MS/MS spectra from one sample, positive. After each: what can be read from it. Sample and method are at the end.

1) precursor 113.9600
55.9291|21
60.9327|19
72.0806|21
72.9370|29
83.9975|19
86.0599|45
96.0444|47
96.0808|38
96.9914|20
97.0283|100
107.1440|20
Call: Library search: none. Formula: undetermined. RT = 500 s

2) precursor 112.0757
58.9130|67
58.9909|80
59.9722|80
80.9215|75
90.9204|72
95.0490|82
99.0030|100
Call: Tentative composition C6H10NO+. Much of the strong signal is not assigned to this ion. RT = 464 s

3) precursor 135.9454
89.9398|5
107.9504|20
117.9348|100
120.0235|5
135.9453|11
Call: Reads as inorganic or metal-containing ion. Estimated probability 0.80. RT = 494 s

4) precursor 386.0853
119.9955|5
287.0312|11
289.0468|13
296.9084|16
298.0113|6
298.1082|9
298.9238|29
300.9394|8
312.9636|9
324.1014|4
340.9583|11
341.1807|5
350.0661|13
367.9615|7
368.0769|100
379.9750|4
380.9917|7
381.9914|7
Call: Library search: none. Formula: undetermined. Neutral losses: H2O to 368.0769, 2 H2O to 350.0661. RT = 429 s

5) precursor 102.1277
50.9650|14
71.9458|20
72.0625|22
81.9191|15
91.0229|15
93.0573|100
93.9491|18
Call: Ion formula C6H16N+; adduct and structure open. Much of the strong signal is not assigned to this ion. RT = 474 s

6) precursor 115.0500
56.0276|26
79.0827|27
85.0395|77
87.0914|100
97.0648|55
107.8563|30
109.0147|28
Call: Likely formula C4H6N2O2 ([M+H]+, ion C4H7N2O2+). Much of the strong signal is not assigned to this ion. RT = 479 s

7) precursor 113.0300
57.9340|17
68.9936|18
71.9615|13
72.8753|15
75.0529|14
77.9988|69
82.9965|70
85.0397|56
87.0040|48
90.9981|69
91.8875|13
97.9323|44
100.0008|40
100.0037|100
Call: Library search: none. Formula: undetermined. RT = 484 s

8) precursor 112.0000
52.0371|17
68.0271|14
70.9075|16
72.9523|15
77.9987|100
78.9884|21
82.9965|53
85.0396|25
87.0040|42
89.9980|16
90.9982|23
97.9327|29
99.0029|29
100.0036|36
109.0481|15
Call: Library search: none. Formula: undetermined. RT = 503 s

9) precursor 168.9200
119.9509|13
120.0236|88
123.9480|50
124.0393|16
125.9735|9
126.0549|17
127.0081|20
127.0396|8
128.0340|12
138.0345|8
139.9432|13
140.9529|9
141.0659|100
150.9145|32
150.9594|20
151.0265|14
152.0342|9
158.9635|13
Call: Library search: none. Formula: undetermined. RT = 466 s

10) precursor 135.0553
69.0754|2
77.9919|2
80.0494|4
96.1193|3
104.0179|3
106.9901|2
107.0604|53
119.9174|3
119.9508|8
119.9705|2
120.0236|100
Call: Ion formula C7H7N2O+; adduct and structure open. Much of the strong signal is not assigned to this ion. RT = 447 s

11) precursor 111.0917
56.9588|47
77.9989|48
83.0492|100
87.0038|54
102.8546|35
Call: Tentative composition C6H11N2+. Much of the strong signal is not assigned to this ion. RT = 486 s

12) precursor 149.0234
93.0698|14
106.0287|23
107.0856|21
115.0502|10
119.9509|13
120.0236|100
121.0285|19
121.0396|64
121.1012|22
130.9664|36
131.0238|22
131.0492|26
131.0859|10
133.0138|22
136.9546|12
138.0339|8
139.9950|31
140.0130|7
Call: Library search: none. Formula: undetermined. RT = 484 s

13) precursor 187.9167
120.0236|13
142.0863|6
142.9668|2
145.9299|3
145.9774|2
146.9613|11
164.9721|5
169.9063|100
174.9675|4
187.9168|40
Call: Reads as inorganic or metal-containing ion. Estimated probability 0.80. RT = 480 s

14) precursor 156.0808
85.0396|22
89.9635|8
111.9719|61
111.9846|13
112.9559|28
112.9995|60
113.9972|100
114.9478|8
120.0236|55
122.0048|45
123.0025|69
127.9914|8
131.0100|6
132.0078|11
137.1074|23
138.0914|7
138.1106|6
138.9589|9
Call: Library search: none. Formula: undetermined. RT = 461 s

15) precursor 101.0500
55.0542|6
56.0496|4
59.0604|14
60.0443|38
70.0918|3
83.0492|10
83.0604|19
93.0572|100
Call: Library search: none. Formula: undetermined. RT = 456 s

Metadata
Source given for the study: environmental samples
MS platform: LTQ Orbitrap Velos Pro
Preparation in this study: Filtered stream water, nano-HPLC on in-house C18 column (ACN/water/formic acid gradient), LTQ Orbitrap Velos Pro, positive ESI, data-dependent top 5 CID MS2.
Time: day 7
Treatment: DBNPA biocide
Microcosm type: abiotic
Health: hydraulic fracturing impacted
Setting: Laurel stream
Material: stream water
Study: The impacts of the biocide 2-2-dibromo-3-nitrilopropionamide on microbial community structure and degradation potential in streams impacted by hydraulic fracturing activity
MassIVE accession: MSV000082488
